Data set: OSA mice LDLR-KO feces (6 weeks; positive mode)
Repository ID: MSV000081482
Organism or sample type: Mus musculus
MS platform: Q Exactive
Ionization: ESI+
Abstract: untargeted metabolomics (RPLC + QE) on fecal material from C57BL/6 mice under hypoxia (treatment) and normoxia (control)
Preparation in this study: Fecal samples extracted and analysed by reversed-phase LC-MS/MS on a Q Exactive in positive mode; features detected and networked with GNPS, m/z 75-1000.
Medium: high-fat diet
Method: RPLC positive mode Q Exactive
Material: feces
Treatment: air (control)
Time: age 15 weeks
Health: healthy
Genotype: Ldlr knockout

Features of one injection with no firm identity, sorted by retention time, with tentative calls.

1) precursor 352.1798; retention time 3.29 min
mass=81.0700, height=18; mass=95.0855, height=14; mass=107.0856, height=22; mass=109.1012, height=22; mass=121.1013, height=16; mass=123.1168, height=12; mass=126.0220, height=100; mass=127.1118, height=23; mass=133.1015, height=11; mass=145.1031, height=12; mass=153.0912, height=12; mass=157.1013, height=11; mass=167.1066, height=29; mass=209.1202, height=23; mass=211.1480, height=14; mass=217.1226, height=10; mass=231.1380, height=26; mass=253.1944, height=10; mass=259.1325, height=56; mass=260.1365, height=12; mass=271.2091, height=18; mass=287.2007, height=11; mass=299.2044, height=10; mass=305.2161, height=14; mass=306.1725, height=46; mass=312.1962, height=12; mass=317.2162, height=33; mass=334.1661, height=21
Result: C15H30NO6S+; most likely C15H29NO6S as [M+H]+. No structure assigned.
Possible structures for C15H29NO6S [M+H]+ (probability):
- O=C(O)CCCCCCCCCCCC(=O)NCCS(=O)(=O)O (in silico): 16%
- something else: 84%

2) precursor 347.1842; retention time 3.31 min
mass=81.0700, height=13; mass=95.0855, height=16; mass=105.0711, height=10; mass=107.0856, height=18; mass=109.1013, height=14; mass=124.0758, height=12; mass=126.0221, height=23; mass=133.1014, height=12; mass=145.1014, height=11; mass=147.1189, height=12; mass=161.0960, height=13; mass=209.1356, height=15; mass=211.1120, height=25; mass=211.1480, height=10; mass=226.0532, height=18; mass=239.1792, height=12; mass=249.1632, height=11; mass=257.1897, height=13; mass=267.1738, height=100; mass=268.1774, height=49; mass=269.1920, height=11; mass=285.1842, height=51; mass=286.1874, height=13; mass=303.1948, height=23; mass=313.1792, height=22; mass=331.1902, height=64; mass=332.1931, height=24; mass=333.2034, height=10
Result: Mass differences fit CO2 to 303.1948. Ion formula probably C20H27O5+.

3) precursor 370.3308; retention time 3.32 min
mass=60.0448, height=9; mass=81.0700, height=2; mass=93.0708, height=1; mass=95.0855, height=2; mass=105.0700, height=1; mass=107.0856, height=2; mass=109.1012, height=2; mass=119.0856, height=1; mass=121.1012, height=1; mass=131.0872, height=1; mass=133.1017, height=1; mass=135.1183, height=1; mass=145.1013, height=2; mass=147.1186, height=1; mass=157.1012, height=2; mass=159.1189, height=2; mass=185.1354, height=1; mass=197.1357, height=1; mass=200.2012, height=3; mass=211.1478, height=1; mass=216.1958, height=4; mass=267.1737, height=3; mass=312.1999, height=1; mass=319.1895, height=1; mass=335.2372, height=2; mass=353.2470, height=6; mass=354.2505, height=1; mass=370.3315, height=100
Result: Ion formula probably C22H44NO3+.

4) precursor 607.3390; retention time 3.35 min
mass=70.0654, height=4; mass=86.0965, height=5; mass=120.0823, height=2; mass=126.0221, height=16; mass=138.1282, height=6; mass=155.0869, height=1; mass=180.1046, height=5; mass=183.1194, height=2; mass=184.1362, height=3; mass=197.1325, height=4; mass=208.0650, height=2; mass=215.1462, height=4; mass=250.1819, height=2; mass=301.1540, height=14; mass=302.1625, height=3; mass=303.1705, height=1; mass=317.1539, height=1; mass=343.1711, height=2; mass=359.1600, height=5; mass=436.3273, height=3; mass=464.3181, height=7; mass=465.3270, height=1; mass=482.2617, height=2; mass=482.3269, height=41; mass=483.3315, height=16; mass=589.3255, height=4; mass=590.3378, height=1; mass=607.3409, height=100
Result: Low-mass fragments fit 138.1282 C9H16N+, 86.0965 C5H12N+, 70.0654 C4H8N+.

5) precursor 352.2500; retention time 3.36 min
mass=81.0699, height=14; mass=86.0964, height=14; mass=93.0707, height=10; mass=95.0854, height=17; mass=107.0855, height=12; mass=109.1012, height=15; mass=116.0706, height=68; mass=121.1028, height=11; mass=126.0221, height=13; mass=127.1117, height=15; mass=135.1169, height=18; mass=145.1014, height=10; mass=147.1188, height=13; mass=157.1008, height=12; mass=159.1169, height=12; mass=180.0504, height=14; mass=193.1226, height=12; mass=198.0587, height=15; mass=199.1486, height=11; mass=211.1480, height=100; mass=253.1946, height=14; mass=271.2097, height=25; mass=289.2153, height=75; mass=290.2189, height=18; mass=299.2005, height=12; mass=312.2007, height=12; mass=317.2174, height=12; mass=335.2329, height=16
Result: Ion formula probably C20H34NO4+.

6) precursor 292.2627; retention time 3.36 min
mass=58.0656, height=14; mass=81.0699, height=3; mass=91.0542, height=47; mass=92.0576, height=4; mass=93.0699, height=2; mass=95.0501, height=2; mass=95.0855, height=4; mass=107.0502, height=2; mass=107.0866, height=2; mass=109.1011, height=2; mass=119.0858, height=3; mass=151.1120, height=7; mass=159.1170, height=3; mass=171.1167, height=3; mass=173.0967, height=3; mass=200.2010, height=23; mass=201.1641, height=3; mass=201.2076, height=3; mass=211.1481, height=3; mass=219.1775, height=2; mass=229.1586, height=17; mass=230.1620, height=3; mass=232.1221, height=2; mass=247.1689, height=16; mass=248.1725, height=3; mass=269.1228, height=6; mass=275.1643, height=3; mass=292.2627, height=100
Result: C19H34NO+; most likely C19H34NO as [M]+. No structure assigned.
Possible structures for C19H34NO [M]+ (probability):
- C[N+](C)(CCCCCCCCCCO)Cc1ccccc1 (in silico): 17%
- something else: 83%

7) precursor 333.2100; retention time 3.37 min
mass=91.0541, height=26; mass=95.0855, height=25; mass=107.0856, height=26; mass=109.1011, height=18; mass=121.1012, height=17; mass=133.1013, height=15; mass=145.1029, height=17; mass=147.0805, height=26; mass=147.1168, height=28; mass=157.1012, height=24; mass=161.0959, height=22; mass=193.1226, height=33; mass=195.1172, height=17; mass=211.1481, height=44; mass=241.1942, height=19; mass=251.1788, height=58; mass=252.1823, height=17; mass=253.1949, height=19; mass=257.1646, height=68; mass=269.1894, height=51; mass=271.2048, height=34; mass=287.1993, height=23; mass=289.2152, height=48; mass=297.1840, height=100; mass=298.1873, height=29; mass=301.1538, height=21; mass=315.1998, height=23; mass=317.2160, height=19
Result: Mass differences fit H2O to 315.1998. Low-mass fragments fit 147.1168 C11H15+, 107.0856 C8H11+, 91.0541 C7H7+. Possible markers: 91.0541 (benzyl or tropylium).

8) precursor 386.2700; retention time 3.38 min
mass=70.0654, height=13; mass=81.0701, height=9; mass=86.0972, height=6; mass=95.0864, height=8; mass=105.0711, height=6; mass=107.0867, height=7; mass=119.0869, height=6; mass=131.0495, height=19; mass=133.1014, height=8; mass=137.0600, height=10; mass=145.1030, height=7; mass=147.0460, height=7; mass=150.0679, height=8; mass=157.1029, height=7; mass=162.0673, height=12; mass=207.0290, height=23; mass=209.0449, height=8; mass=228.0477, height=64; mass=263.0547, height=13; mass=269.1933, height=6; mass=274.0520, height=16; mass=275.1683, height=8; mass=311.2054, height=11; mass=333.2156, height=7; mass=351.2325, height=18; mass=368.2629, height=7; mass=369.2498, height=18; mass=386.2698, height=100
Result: Mass differences fit H2O + NH3 to 351.2325. Ion formula probably C24H36NO3+. This scan alone may not settle the call.

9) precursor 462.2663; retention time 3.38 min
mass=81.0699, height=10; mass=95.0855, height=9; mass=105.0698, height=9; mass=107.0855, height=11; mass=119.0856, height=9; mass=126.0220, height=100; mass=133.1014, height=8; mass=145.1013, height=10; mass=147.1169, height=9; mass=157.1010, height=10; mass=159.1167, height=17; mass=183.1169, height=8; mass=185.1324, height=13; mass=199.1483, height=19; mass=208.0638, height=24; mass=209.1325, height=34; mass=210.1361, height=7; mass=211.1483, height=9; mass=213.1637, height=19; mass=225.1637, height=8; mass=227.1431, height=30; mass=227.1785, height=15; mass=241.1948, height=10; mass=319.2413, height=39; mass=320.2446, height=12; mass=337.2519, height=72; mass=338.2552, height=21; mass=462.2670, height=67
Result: Ion formula probably C26H40NO4S+.

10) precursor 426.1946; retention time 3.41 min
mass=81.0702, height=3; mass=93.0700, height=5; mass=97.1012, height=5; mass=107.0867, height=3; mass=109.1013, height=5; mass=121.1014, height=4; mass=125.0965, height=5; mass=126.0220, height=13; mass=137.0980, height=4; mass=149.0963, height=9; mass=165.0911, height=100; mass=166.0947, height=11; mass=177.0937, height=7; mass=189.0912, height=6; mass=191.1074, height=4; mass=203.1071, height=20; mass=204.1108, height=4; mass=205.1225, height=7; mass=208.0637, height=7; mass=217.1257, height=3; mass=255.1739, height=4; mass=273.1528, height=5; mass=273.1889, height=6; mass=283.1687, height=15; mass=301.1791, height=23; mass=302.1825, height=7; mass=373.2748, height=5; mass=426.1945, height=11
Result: C21H32NO6S+; most likely C21H31NO6S as [M+H]+. No structure assigned.

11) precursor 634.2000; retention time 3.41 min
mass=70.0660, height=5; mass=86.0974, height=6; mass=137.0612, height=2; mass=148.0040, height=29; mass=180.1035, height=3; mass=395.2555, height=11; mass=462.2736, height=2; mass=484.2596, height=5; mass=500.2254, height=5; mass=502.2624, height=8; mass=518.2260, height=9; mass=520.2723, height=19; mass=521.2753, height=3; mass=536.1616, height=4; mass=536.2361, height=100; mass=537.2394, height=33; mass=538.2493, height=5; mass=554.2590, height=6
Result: Low-mass fragments fit 86.0974 C5H12N+, 70.0660 C4H8N+.

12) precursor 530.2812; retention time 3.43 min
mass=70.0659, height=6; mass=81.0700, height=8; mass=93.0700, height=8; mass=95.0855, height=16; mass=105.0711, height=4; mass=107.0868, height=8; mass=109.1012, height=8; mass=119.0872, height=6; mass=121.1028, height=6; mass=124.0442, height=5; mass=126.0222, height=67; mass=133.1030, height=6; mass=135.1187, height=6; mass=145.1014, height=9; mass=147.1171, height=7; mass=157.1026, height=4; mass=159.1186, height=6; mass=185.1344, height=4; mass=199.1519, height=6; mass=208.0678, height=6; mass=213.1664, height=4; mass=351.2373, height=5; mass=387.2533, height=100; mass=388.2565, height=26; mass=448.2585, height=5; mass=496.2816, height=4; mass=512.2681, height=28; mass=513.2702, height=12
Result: Ion formula probably C26H44NO8S+.

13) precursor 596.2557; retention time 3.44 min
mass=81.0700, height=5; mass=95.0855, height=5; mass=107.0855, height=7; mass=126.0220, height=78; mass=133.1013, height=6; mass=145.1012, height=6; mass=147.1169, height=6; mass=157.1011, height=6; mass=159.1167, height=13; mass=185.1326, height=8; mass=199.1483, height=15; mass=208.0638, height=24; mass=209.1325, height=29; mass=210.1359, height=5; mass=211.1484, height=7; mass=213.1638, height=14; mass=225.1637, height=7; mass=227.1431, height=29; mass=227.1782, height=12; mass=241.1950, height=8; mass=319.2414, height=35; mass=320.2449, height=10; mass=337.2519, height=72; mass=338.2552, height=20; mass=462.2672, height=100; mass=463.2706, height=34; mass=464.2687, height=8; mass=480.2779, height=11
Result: Tentatively 3-Sulfocholyltaurine, CC(CCC(=O)NCCS(=O)(=O)O)C1CCC2C3C(O)CC4CC(OS(=O)(=O)O)CCC4(C)C3CC(O)C12C or a related isomer (C26H45NO10S2, [M+H]+). Likely class: Steroids and steroid derivatives.
Possible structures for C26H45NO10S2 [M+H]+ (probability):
- 3-Sulfocholyltaurine, CC(CCC(=O)NCCS(=O)(=O)O)C1CCC2C3C(O)CC4CC(OS(=O)(=O)O)CCC4(C)C3CC(O)C12C: 40%
- CC(CCC(=O)NCCS(=O)(=O)O)C1CCC2C3C(OS(=O)(=O)O)CC4CC(O)CCC4(C)C3CC(O)C12C: 13%
- CC(CCC(=O)NCCS(=O)(=O)O)C1CCC2C3C(OS(=O)(=O)O)C(O)C4CC(O)CCC4(C)C3CCC12C: 6%
- something else: 41%

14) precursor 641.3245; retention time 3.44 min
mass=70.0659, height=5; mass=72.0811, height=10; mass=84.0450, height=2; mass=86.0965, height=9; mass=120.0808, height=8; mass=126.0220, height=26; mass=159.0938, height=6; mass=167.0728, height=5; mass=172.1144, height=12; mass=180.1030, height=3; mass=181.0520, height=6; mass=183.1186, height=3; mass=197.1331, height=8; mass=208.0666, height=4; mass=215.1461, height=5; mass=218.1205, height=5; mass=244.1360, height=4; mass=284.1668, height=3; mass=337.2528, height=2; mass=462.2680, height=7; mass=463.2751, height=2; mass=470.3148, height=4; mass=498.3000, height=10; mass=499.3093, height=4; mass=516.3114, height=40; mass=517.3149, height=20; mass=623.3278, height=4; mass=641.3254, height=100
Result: Low-mass fragments fit 120.0808 C8H10N+, 86.0965 C5H12N+, 72.0811 C4H10N+. Possible markers: 120.0808 (phenylalanine immonium), 86.0965 (leucine or isoleucine immonium).

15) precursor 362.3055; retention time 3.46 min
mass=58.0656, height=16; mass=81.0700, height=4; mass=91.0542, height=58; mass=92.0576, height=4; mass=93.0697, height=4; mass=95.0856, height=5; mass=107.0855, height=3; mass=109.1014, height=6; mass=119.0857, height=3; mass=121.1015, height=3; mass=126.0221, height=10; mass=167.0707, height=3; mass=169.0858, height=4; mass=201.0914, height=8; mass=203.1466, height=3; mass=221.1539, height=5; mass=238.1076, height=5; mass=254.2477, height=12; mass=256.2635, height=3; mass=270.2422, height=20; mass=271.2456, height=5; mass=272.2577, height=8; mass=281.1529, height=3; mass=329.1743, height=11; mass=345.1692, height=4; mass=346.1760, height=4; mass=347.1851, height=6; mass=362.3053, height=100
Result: Tentatively C[N+](C)(CCCCCCCCCCCCCC(=O)O)Cc1ccccc1 or a related isomer (C23H40NO2, [M]+). Likely class: Benzene and substituted derivatives.
Possible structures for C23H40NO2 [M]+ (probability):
- C[N+](C)(CCCCCCCCCCCCCC(=O)O)Cc1ccccc1: 23%
- something else: 77%

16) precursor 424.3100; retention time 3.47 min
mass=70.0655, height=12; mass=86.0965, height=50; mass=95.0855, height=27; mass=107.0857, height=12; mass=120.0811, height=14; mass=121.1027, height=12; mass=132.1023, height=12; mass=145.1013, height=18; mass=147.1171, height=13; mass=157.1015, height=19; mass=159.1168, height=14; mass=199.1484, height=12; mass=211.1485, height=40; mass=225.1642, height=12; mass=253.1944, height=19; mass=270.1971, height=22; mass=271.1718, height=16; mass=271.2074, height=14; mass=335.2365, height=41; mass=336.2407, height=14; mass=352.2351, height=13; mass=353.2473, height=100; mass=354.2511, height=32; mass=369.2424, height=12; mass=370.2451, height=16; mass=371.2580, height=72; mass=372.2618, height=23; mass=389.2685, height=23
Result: Low-mass fragments fit 157.1015 C12H13+, 95.0855 C7H11+, 86.0965 C5H12N+. Possible markers: 86.0965 (leucine or isoleucine immonium).

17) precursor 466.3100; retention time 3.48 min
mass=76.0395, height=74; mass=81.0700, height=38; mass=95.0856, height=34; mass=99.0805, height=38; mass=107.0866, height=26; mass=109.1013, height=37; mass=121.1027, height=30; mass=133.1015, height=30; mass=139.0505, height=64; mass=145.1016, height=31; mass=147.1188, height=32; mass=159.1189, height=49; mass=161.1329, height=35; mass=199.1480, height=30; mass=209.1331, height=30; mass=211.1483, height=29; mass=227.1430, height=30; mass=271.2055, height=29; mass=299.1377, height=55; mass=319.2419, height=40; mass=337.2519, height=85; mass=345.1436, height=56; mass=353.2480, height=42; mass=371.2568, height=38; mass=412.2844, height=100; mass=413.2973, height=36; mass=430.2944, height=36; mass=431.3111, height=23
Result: Low-mass fragments fit 109.1013 C8H13+, 81.0700 C6H9+, 76.0395 C2H6NO2+.

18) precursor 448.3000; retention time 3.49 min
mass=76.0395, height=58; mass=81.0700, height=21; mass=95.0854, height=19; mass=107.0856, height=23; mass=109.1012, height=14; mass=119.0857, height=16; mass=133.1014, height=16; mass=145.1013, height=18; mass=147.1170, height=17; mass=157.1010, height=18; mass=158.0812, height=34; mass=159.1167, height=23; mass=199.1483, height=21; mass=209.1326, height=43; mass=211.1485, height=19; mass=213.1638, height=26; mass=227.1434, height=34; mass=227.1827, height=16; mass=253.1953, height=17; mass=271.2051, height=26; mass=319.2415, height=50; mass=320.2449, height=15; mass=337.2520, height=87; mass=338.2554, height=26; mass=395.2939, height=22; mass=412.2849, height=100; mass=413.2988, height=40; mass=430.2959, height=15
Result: Low-mass fragments fit 159.1167 C12H15+, 107.0856 C8H11+, 76.0395 C2H6NO2+.

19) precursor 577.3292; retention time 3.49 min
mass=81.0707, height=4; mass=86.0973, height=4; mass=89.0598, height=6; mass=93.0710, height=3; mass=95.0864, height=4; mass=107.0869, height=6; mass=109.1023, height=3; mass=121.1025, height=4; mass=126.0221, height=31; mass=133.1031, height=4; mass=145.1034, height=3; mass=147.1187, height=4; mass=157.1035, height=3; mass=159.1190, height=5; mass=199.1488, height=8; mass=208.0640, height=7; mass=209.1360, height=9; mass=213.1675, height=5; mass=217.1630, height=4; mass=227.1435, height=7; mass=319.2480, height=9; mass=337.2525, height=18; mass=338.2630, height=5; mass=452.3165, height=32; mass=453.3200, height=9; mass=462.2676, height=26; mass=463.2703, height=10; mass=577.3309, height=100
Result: Ion formula probably C31H49N2O6S+. Likely class: Steroids and steroid derivatives.
